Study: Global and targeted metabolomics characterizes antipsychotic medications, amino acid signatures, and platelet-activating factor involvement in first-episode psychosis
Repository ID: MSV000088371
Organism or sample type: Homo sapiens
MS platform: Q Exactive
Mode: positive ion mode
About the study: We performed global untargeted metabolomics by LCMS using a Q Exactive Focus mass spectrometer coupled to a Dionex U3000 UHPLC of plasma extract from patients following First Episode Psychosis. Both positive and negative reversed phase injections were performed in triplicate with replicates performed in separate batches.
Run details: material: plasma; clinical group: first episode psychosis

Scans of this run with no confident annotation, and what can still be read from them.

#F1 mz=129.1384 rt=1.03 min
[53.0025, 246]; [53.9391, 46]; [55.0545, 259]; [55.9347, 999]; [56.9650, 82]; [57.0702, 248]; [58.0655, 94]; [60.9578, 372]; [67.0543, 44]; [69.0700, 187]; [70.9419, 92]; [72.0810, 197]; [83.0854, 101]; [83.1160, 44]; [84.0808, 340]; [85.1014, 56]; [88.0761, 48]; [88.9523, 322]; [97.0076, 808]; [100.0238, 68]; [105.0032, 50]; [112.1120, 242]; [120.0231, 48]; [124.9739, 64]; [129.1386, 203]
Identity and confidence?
Ion C7H17N2+, likely [M+H]+ of C7H16N2; structure open. Some main peaks are unassigned, so the spectrum may be mixed.

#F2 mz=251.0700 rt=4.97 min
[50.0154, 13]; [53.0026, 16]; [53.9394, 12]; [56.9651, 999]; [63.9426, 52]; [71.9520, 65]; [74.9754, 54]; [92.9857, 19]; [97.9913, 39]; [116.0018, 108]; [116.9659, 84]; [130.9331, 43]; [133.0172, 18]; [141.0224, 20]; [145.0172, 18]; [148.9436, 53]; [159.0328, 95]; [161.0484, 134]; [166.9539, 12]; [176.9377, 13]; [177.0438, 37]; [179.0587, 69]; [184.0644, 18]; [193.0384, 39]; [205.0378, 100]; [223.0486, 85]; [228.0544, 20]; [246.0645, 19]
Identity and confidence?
Reads as calcium adduct ion (CaC10H15N2O3+). Estimated probability 0.57.

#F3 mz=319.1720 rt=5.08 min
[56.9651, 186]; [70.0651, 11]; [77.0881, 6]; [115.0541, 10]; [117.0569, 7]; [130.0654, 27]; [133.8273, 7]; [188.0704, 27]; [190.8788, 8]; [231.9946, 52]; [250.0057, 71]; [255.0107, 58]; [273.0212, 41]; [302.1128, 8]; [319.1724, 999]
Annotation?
Low-mass fragments fit 115.0541 C9H7+, 70.0651 C4H8N+. No confident formula. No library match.

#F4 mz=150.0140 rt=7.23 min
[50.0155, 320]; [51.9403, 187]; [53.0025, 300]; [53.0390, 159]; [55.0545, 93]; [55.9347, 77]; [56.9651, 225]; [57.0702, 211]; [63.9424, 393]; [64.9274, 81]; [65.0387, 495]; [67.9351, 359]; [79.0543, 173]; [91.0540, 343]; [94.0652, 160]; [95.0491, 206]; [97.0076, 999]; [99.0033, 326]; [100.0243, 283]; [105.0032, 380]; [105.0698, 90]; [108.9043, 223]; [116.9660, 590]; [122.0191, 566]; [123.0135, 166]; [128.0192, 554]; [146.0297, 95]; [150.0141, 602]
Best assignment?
Precursor loses CO to 122.0191. No confident formula. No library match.

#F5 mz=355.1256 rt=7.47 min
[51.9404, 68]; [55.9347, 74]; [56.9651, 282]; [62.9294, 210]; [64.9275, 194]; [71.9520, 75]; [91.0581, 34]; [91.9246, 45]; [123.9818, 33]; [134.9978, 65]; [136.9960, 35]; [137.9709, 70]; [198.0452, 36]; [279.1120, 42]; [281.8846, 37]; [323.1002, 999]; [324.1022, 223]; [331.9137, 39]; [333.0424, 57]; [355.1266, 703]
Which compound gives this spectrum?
Best ion formula, uncertain: C17H20N2NaO5+. Another ion of the same compound would help confirm this. Estimated probability 0.87.
Annotated peaks: 355.1266 C17H20N2NaO5+ precursor; 323.1002 C16H16N2NaO4+; 279.1120 C17H15N2O2+

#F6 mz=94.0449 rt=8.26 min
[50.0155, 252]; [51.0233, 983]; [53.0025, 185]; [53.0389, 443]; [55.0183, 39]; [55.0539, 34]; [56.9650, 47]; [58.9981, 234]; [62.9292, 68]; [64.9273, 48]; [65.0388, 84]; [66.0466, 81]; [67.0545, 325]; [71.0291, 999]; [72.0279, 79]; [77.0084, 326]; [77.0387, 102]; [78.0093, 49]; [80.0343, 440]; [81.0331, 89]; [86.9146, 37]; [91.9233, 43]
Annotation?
No confident formula. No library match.

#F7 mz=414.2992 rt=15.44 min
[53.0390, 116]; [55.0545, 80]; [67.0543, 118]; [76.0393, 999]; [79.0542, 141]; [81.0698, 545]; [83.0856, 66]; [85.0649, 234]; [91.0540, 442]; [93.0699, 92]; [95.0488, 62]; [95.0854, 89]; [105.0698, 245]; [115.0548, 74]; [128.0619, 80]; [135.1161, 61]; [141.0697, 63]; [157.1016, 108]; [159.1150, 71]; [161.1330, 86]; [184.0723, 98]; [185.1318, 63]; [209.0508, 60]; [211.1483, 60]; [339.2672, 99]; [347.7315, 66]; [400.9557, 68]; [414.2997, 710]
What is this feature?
[M+H-2H2O]+ of C26H43NO5; a weak lead is Glycoursodeoxycholic acid, CC(CCC(=O)NCC(=O)O)C1CCC2C3C(O)CC4CC(O)CCC4(C)C3CCC12C or something close to it. Estimated probability 0.69.
Annotated peaks: 414.2997 C26H40NO3+ precursor; 339.2672 C24H35O+; 211.1483 C16H19+; 185.1318 C14H17+; 161.1330 C12H17+; 157.1016 C12H13+; 141.0697 C11H9+; 135.1161 C10H15+; 115.0548 C9H7+; 105.0698 C8H9+; 95.0854 C7H11+; 95.0488 C6H7O+; 93.0699 C7H9+; 91.0540 C7H7+; 85.0649 C5H9O+; 83.0856 C6H11+; 81.0698 C6H9+; 79.0542 C6H7+; 76.0393 C2H6NO2+; 67.0543 C5H7+; 55.0545 C4H7+; 53.0390 C4H5+
Candidates, with the chance of each: Glycoursodeoxycholic acid, CC(CCC(=O)NCC(=O)O)C1CCC2C3C(O)CC4CC(O)CCC4(C)C3CCC12C as [M+H-2H2O]+, p=0.19; Glycohyodeoxycholic acid, CC(CCC(=O)NCC(=O)O)C1CCC2C3CC(O)C4CC(O)CCC4(C)C3CCC12C as [M+H-2H2O]+, p=0.11; CC(CCC(=O)NCC(=O)O)C1CCC2C3CC=C4CC(O)CCC4(C)C3CCC12C as [M+H-H2O]+, p=0.07; glycodeoxycholic acid, CC(CCC(=O)NCC(=O)O)C1CCC2C3CCC4CC(O)CCC4(C)C3CC(O)C12C as [M+H-2H2O]+, p=0.06; not listed, p=0.57
